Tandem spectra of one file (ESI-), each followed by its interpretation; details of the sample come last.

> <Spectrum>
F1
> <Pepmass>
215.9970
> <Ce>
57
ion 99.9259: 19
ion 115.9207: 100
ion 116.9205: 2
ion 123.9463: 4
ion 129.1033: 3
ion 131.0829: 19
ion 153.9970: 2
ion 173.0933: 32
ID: Reads as inorganic or metal-containing ion. RT 7.6 min.

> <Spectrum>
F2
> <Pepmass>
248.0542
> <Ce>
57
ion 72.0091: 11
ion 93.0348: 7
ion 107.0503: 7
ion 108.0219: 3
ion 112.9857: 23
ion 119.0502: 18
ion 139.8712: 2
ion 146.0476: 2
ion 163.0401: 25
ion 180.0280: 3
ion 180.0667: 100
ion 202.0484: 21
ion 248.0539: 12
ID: Losses from the precursor: CH2O2 to 202.0484. No confident formula. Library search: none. RT 7.6 min.

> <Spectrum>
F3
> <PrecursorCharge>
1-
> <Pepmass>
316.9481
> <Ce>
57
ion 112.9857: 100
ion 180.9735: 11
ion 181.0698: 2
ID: Likely salt cluster ion: C5HO6F6Na2-. RT 7.6 min.

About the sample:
Study organism: Eggerthella lenta
Instrument: Thermo Q Exactive HF hybrid Orbitrap
Sample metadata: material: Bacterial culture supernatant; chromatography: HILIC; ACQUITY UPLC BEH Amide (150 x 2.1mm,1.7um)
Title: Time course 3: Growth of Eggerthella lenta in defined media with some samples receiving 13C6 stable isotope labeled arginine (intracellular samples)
